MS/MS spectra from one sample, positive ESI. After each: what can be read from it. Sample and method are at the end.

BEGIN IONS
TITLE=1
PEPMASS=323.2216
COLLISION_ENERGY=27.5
55.0551 378 C4H7+
67.0550 862 C5H7+
79.0548 600 C6H7+
81.0704 999 C6H9+
83.0496 263 C5H7O+
91.0547 775 C7H7+
93.0704 714 C7H9+
95.0859 301 C7H11+
105.0703 663 C8H9+
107.0860 544 C8H11+
109.1015 732 C8H13+
131.0855 237 C10H11+
133.1011 876 C10H13+
151.1117 551 C10H15O+
END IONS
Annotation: Tentatively the lipid FA 18:4;O2 methyl ester (C19H30O4, [M+H]+).

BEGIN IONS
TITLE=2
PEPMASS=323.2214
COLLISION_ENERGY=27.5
55.0551 440 C4H7+
67.0550 308 C5H7+
69.0706 295 C5H9+
79.0548 280 C6H7+
81.0704 281 C6H9+
83.0861 148 C6H11+
91.0547 201 C7H7+
93.0703 208 C7H9+
97.1015 239 C7H13+
105.0701 159 C8H9+
107.0858 182 C8H11+
119.0856 146 C9H11+
125.0962 166 C8H13O+
291.1950 999 C18H27O3+ (CH4O lost)
END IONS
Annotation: Tentatively the lipid FA 18:4;O2 methyl ester (C19H30O4, [M+H]+).

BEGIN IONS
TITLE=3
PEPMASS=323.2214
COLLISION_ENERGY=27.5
55.0551 393 C4H7+
67.0548 878 C5H7+
79.0547 533 C6H7+
81.0704 999 C6H9+
91.0546 559 C7H7+
93.0703 590 C7H9+
95.0494 241 C6H7O+
95.0858 301 C7H11+
105.0701 582 C8H9+
107.0857 584 C8H11+
109.1015 574 C8H13+
133.1009 639 C10H13+
151.1116 379 C10H15O+
291.1957 324 C18H27O3+ (CH4O lost)
END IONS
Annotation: Tentatively the lipid FA 18:4;O2 methyl ester (C19H30O4, [M+H]+).

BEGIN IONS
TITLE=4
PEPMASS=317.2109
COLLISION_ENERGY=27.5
67.0550 775 C5H7+
81.0703 543 C6H9+
91.0546 348 C7H7+
93.0703 409 C7H9+
95.0495 436 C6H7O+
95.0860 337 C7H11+
105.0702 576 C8H9+
107.0858 626 C8H11+
109.0651 332 C7H9O+
109.1014 999 C8H13+
119.0857 548 C9H11+
137.0962 410 C9H13O+
151.0754 671 C9H11O2+
317.2102 660 C20H29O3+ (precursor)
END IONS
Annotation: Likely formula C20H28O3 ([M+H]+, ion C20H29O3+).
Ranked candidates for C20H28O3 [M+H]+: hydroxyretinoate, CC(C=CC1=C(C)C(O)CCC1(C)C)=CC=CC(C)=CC(=O)O, p=18%; CC(C=CC1=C(C)C(=O)C(O)CC1(C)C)=CC=CC(C)=CCO, p=7%; CC(C=CC=C(C)C=CC(=O)C1(C)CC(O)CC1(C)C)=CC=O, p=5%; CC(C=CC=C(C)C=CC12OC1(C)CC(O)CC2(C)C)=CC=O (in silico), p=3%; none of these, p=67%

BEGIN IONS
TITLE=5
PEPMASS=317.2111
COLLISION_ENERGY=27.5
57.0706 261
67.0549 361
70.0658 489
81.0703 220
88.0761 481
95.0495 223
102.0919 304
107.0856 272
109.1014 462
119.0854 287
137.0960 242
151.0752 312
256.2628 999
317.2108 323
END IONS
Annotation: Low-mass fragments fit 137.0960 C9H13O+, 119.0854 C9H11+, 109.1014 C8H13+, 107.0856 C8H11+, 102.0919 C5H12NO+, 95.0495 C6H7O+, 88.0761 C4H10NO+, 81.0703 C6H9+. Formula: undetermined. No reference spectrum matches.

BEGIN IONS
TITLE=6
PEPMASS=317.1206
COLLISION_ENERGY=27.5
55.0186 171 C3H3O+
69.0341 107 C4H5O+
85.0290 156 C4H5O2+
107.0492 95 C7H7O+
109.0286 548 C6H5O2+
119.0492 151 C8H7O+
127.0391 153 C6H7O3+
137.0233 167 C7H5O3+
147.0440 155 C9H7O2+
155.0339 665 C7H7O4+
155.0678 500 C6H12NaO3+
179.0699 104 C10H11O3+
185.0421 378 C6H10NaO5+
317.1204 999 C12H22NaO8+ (precursor)
END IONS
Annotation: Tentative composition C12H22NaO8+.

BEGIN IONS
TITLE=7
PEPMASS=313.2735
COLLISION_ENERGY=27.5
55.0551 146 C4H7+
57.0343 392 C3H5O+
57.0707 996 C4H9+
67.0548 180 C5H7+
69.0706 130 C5H9+
71.0862 506 C5H11+
81.0704 182 C6H9+
83.0860 118 C6H11+
85.1017 218 C6H13+
95.0858 267 C7H11+
97.1014 35
109.1013 86 C8H13+
257.2469 29
313.2732 999 C19H37O3+ (precursor)
END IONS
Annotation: Likely the lipid MG 16:0 (C19H38O4, [M+H-H2O]+).

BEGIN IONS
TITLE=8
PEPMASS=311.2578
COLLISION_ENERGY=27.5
55.0551 981 C4H7+
57.0343 297 C3H5O+
57.0707 387 C4H9+
67.0549 118 C5H7+
69.0706 814 C5H9+
71.0862 146 C5H11+
79.0548 108 C6H7+
81.0705 140 C6H9+
83.0861 544 C6H11+
93.0704 131 C7H9+
95.0861 126 C7H11+
97.1015 343 C7H13+
209.1176 107
311.2578 999 C19H35O3+ (precursor)
END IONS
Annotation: Tentatively the lipid MG 16:1 (C19H36O4, [M+H-H2O]+).

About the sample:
Organism listed for the study: Alsophila spinulosa
MS platform: Q Exactive
Title: Reference metabolome of Alsophila spinulosa, several tissues, redundant spectra removed
